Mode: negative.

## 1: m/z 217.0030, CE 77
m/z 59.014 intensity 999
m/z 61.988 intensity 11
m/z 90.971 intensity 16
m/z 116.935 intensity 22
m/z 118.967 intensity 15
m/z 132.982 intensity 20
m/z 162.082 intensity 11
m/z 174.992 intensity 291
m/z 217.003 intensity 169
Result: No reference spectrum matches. Tentative formulas, best first: C4H11O6P2- 0.28. Mass differences fit C2H2O to 174.992. Small ions: 59.014 C2H3O2-. RT = 377 s

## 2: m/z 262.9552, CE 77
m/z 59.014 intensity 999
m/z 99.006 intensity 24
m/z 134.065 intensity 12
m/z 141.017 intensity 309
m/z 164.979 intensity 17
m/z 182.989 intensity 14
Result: Likely salt cluster ion: C4H6O8ClNa2-. Confidence 0.97. RT = 377 s

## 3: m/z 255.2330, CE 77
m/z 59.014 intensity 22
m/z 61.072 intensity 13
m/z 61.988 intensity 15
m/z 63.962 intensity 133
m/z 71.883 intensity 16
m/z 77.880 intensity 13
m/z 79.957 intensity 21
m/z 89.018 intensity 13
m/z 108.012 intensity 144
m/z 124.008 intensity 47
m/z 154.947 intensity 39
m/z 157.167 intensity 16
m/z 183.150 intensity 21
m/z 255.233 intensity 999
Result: Tentative composition C16H31O2-. RT = 378 s

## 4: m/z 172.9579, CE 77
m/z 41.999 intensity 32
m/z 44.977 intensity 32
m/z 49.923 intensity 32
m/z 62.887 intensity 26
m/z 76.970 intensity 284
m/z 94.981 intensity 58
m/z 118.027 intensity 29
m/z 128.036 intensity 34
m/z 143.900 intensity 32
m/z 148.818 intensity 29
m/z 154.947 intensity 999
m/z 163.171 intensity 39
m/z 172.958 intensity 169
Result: Reads as inorganic or metal-containing ion. Confidence 0.80. RT = 379 s

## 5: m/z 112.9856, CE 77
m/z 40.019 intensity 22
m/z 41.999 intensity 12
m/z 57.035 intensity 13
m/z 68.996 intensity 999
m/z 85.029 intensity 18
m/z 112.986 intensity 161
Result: Likely Trifluoroacetic acid, O=C(O)C(F)(F)F (C2HF3O2, [M-H]-). Confidence 0.82. RT = 380 s.
Peaks:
  m/z 68.996 CF3- loss of CO2
  m/z 112.986 precursor
Candidates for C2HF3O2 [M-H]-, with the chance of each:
  82% Trifluoroacetic acid, O=C(O)C(F)(F)F
  18% something else

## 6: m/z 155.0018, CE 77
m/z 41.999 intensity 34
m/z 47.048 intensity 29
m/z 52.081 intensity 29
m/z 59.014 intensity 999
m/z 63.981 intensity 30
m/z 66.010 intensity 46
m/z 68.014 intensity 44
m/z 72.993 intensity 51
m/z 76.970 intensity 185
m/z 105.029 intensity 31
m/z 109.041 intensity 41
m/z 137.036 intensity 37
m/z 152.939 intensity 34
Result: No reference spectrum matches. Tentative formulas, best first: C3H7O5S- 0.49. Small ions: 59.014 C2H3O2-. RT = 381 s

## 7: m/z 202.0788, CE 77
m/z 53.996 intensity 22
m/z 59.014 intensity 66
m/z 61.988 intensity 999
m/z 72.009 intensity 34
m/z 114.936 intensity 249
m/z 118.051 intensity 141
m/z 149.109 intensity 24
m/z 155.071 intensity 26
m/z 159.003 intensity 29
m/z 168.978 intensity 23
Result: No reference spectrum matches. No formula scored well. RT = 382 s

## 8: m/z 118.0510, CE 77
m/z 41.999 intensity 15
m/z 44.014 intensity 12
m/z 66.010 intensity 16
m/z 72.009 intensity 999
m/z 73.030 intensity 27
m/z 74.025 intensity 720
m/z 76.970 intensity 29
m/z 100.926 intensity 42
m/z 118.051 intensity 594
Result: Likely threonine, CC(O)C(N)C(=O)O (C4H9NO3, [M-H]-). Confidence 0.85. RT = 382 s.
Peaks:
  m/z 72.009 C2H2NO2- loss of C2H6O
  m/z 74.025 C2H4NO2- glycinate
  m/z 118.051 precursor
Candidates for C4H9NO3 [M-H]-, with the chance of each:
  85% threonine, CC(O)C(N)C(=O)O
  6% 2,3-dihydroxybutanamide, CC(O)C(O)C(N)=O
  9% something else

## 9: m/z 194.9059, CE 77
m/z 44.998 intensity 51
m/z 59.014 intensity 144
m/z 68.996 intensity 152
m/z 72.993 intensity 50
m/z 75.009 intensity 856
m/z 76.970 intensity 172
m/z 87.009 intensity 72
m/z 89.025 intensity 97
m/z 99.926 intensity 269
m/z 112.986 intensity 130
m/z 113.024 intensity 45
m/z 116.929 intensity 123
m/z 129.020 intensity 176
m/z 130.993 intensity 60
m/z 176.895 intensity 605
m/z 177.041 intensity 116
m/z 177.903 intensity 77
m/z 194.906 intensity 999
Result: Reads as inorganic or metal-containing ion. This scan alone may not settle the call. Confidence 0.78. RT = 383 s

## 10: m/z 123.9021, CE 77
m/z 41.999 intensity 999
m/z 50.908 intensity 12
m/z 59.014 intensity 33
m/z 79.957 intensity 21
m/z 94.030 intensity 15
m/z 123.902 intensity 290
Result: Reads as inorganic or metal-containing ion. This scan alone may not settle the call. Confidence 0.78. RT = 384 s

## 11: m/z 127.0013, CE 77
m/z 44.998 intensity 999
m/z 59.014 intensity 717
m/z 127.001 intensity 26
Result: Likely salt cluster ion: C3H4O4Na-. Confidence 0.97. RT = 384 s

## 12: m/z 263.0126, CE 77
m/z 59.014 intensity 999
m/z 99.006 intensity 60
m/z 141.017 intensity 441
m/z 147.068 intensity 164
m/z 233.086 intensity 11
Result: Likely salt cluster ion: C6H10O7Na3-. Confidence 0.97. RT = 384 s

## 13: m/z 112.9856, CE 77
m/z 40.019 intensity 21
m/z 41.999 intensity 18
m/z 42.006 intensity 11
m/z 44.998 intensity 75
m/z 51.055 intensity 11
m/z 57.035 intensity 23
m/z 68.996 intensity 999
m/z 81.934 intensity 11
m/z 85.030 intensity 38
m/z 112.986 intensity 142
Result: Likely Trifluoroacetic acid, O=C(O)C(F)(F)F (C2HF3O2, [M-H]-). This scan alone may not settle the call. Confidence 0.78. RT = 384 s.
Peaks:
  m/z 68.996 CF3- loss of CO2
  m/z 112.986 precursor
Candidates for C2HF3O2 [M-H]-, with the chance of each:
  78% Trifluoroacetic acid, O=C(O)C(F)(F)F
  22% something else

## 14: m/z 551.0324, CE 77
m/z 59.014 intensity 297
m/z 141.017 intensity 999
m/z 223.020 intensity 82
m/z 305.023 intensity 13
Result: Likely salt cluster ion: C14H21O14Na6-. Confidence 0.94. RT = 389 s

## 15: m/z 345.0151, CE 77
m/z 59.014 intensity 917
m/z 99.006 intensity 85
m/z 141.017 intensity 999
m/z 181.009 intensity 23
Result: Likely salt cluster ion: C8H13O9Na4-. Confidence 0.91. RT = 389 s

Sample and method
Sample origin: Mus musculus
Mass spectrometer: Thermo orbitrap exploris 240
Study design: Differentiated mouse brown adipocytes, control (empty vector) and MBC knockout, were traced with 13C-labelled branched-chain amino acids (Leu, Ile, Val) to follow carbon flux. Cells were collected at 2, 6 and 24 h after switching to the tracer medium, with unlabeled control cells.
Genotype: control (empty vector)
Material: differentiated brown adipocytes
Treatment: unlabeled BCAA
Sample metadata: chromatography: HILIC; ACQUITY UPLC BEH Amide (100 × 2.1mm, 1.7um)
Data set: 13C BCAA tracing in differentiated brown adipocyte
